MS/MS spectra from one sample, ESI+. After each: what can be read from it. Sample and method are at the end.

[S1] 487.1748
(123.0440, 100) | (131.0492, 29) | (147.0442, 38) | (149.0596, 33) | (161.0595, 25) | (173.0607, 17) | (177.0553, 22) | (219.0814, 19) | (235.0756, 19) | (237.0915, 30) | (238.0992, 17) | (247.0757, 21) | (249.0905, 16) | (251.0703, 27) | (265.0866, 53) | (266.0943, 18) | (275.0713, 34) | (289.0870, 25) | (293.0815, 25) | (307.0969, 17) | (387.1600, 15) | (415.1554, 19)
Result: Likely calcium adduct ion: CaC17H37NO10S+. Retention time: 9.2 min.

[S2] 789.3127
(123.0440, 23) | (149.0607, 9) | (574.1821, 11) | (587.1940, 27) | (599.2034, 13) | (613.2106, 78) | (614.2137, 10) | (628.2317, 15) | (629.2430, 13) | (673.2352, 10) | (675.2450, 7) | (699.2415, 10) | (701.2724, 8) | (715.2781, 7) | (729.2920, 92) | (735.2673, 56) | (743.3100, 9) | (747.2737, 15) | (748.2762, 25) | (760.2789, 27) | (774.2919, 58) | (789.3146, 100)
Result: Neutral losses: C2H4O2 to 729.2920. Low-mass fragments fit 123.0440 C7H7O2+. Retention time: 9.1 min.

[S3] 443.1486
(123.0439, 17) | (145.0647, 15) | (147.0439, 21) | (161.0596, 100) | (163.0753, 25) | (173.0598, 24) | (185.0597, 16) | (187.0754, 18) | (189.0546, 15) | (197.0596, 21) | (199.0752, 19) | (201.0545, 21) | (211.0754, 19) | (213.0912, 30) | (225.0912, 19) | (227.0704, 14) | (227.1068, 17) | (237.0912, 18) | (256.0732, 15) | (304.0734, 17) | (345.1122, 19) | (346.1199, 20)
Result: C27H23O6+; most likely C27H22O6 as [M+H]+. No structure assigned. Likely class: 2-arylbenzofuran flavonoids. Retention time: 9.4 min.
Structure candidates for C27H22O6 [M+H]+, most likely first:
Mulberrofuran H, CC12C=C(c3c(O)cc(-c4cc5ccc(O)cc5o4)cc3O)CC(C1)c1ccc(O)cc1O2, p=0.49
other, p=0.51

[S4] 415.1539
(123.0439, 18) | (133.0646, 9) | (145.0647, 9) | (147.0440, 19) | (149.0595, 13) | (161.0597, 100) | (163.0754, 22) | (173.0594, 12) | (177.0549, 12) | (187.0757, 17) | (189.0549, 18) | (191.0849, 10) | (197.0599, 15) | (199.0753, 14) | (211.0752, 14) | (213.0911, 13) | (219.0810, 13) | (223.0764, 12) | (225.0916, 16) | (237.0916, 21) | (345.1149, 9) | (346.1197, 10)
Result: Low-mass fragments fit 123.0439 C7H7O2+. Retention time: 9.4 min.

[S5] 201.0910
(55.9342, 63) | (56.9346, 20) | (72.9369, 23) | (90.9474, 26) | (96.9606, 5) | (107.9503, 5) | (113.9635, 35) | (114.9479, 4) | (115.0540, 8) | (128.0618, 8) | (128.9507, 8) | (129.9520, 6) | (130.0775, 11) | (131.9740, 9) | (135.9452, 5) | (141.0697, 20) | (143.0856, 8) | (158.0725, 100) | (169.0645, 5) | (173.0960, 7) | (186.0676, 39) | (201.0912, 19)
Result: Tentative composition C13H13O2+. Retention time: 9.4 min.

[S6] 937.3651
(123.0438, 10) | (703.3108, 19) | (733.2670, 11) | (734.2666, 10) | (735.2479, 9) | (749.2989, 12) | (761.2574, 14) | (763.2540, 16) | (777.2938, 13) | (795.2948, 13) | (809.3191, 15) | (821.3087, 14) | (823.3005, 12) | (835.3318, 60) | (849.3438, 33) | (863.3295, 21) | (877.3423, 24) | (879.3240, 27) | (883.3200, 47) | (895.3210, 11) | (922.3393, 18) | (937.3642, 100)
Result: Neutral losses: C2H4O2 to 877.3423. Low-mass fragments fit 123.0438 C7H7O2+. Retention time: 9.3 min.

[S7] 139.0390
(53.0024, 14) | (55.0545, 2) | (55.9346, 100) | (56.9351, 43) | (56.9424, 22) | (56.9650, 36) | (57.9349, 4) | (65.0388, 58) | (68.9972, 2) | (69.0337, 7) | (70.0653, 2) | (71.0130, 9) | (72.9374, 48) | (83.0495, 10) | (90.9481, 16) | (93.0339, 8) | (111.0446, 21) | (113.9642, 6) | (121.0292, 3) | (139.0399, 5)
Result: Tentative composition C7H7O3+. Much of the strong signal is not assigned to this ion. Retention time: 9.4 min.

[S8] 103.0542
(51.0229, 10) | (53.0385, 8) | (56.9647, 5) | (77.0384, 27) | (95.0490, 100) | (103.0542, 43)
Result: Ion formula C8H7+; adduct and structure open. Much of the strong signal is not assigned to this ion. Retention time: 9.1 min.

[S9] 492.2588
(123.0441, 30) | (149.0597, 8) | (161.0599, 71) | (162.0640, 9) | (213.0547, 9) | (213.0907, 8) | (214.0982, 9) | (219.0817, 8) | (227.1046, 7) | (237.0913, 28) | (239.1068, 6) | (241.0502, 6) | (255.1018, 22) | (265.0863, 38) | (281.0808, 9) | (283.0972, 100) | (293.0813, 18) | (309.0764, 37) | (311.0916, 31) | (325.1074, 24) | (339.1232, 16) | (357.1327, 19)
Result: Tentative composition C26H38NO8+. A better scan would help confirm this. Much of the strong signal is not assigned to this ion. Retention time: 9.3 min.

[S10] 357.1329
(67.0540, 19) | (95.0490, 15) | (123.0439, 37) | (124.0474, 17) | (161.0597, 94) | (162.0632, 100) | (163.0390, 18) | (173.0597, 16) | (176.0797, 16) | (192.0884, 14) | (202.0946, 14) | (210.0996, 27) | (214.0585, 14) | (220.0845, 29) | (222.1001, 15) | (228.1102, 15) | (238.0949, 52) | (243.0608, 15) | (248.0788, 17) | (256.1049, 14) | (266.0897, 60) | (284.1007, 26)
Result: Ion formula C20H21O6+; adduct and structure open. A better scan would help confirm this. Much of the strong signal is not assigned to this ion. Retention time: 9.3 min.

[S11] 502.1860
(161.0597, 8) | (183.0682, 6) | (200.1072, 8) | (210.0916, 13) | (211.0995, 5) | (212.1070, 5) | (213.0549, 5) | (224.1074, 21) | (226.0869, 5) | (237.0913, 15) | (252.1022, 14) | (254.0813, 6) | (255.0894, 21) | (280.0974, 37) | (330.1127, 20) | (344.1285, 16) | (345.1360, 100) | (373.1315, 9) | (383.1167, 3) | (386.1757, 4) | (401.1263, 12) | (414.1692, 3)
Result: Likely calcium adduct ion: CaC17H38N2O10S+. Retention time: 9.1 min.

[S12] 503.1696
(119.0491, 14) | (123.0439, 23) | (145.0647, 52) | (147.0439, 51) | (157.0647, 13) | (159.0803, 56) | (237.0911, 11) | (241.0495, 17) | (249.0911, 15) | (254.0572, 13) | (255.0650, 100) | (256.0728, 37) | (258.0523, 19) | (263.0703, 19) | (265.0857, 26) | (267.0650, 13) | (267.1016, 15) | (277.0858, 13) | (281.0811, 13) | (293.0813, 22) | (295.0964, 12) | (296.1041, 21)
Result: Likely calcium adduct ion: CaC15H35N4O10S+. Retention time: 9.5 min.

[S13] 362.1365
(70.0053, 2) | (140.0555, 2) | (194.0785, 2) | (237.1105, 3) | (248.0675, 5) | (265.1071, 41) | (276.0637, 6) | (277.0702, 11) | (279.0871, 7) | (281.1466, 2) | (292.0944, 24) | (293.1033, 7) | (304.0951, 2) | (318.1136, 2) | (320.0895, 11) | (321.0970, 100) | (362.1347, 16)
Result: Tentative composition C20H21NNaO4+. Retention time: 9.1 min.

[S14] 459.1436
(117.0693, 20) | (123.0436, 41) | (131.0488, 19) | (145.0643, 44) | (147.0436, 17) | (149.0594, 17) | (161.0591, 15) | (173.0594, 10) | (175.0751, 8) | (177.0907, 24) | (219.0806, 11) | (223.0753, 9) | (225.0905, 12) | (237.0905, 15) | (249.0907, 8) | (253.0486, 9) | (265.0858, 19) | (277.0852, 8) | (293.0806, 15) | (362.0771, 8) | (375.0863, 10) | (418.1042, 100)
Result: C27H23O7+; most likely C27H22O7 as [M+H]+. No structure assigned. Retention time: 9.4 min.

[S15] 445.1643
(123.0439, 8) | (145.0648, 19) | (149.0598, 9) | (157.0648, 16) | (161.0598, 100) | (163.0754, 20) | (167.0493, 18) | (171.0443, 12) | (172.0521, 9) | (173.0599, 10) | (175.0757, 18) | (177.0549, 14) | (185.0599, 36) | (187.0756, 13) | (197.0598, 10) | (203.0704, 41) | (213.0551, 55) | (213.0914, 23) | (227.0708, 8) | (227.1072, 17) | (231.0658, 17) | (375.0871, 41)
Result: C27H25O6+; most likely C27H24O6 as [M+H]+. No structure assigned. A better scan would help confirm this. Retention time: 9.3 min.

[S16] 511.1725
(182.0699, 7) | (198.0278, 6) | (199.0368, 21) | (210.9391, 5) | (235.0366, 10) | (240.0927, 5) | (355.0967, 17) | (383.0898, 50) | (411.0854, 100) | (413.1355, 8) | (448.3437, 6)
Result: Formula candidates: C21H32N2NaO9S+, score 0.34. Retention time: 9.3 min.

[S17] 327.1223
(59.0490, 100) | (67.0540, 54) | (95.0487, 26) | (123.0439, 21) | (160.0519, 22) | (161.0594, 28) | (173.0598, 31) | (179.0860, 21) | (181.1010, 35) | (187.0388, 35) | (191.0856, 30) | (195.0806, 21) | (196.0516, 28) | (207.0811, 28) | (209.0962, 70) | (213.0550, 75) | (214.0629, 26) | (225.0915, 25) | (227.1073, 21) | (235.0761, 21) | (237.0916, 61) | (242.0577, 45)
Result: Tentative composition C19H19O5+. Retention time: 9.3 min.

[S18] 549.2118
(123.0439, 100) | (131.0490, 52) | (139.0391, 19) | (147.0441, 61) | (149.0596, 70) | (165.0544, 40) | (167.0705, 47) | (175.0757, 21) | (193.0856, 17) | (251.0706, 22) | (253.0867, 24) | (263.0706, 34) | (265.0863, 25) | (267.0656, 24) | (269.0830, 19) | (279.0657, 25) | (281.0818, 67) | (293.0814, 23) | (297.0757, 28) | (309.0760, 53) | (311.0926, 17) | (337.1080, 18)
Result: Low-mass fragments fit 167.0705 C9H11O3+, 139.0391 C7H7O3+, 123.0439 C7H7O2+. Retention time: 9.1 min.

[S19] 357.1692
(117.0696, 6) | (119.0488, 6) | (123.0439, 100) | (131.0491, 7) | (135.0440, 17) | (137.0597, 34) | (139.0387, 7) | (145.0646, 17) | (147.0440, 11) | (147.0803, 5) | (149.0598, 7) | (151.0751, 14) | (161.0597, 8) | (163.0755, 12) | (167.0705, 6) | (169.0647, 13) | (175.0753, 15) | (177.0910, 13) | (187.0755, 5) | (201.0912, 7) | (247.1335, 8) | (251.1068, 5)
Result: C21H25O5+; most likely C21H24O5 as [M+H]+. No structure assigned. Retention time: 9.4 min.

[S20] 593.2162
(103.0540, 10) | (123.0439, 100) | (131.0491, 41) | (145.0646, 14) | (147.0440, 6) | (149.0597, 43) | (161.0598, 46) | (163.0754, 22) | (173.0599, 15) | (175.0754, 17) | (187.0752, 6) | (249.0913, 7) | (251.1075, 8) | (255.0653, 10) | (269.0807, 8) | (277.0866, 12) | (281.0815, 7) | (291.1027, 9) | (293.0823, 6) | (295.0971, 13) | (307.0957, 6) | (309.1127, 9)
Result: Formula candidates: C36H33O8+, score 0.30. Low-mass fragments fit 123.0439 C7H7O2+, 103.0540 C8H7+. Retention time: 9.3 min.

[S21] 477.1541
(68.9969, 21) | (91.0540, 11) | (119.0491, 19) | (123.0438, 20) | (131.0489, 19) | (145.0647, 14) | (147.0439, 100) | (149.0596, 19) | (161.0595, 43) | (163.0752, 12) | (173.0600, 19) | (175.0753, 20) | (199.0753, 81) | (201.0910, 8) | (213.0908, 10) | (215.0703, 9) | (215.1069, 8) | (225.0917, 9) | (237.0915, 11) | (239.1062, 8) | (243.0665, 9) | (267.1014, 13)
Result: C27H25O8+; most likely C27H24O8 as [M+H]+. No structure assigned. Retention time: 9.4 min.

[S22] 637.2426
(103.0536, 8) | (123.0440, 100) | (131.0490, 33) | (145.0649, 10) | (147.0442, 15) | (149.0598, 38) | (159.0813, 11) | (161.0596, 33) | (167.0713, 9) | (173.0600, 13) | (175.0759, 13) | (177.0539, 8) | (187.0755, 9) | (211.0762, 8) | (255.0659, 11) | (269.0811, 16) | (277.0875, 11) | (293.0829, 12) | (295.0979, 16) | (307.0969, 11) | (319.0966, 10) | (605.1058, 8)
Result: Low-mass fragments fit 123.0440 C7H7O2+, 103.0536 C8H7+. Retention time: 9.5 min.

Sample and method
Species: Piper
Instrument: Orbitrap ID-X
Study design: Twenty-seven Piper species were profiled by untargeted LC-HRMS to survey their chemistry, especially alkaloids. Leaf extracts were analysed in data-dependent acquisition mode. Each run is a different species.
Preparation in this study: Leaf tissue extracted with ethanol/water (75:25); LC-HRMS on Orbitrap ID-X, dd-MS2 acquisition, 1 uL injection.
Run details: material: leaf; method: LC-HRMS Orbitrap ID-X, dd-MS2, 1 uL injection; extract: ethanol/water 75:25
Study: Piper Plants LC-HRMS Screening
